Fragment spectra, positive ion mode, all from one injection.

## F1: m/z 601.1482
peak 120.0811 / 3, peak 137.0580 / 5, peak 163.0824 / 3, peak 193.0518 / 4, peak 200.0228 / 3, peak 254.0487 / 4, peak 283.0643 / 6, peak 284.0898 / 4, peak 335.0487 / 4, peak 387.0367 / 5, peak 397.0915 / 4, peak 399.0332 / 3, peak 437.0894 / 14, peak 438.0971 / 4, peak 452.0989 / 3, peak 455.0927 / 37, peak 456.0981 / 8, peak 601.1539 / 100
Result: Tentatively isovitexin 2''-O-rhamnoside, CC1OC(OC2C(c3c(O)cc4oc(-c5ccc(O)cc5)cc(=O)c4c3O)OC(CO)C(O)C2O)C(O)C(O)C1O or a related isomer (C27H30O14, [M+Na]+). Likely class: Flavonoids. Confidence 0.69. Observed at 2.1 min.
Fragment ions: 601.1539 = precursor; 455.0927 = C21H20NaO10+; 193.0518 = C10H9O4+
Possible structures for C27H30O14 [M+Na]+ (probability): isovitexin 2''-O-rhamnoside, CC1OC(OC2C(c3c(O)cc4oc(-c5ccc(O)cc5)cc(=O)c4c3O)OC(CO)C(O)C2O)C(O)C(O)C1O: 0.69; Vitexin-2''-O-rhamnoside, CC1OC(OC2C(c3c(O)cc(O)c4c(=O)cc(-c5ccc(O)cc5)oc34)OC(CO)C(O)C2O)C(O)C(O)C1O: 0.13; none of these: 0.18

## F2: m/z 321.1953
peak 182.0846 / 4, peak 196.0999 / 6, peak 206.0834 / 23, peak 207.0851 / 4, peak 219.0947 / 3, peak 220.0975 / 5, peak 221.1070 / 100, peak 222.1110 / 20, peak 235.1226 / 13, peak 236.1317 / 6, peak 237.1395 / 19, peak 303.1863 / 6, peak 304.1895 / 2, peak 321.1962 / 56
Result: Tentative composition C21H25N2O+. Confidence 0.67. Observed at 2.6 min.
Fragment ions: 321.1962 = precursor; 303.1863 = C21H23N2+ (loss of H2O); 237.1395 = C16H17N2+ (loss of C5H8O); 235.1226 = C16H15N2+ (loss of C5H10O); 221.1070 = C15H13N2+

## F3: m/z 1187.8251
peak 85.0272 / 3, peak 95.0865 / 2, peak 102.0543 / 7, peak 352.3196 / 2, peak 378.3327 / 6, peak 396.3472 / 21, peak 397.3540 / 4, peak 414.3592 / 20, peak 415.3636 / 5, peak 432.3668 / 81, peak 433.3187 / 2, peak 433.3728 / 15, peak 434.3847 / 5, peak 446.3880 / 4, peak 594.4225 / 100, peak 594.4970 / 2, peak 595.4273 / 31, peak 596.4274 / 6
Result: Tentative composition C60H119N2O20+. Another ion of the same compound would help confirm this. Observed at 2.9 min.

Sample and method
Instrument: Maxis II HD Bruker q-TOF
Run type: standard
Material: 4-(2-methyl-6-oxopyran-3-yl)butanoic acid
Project: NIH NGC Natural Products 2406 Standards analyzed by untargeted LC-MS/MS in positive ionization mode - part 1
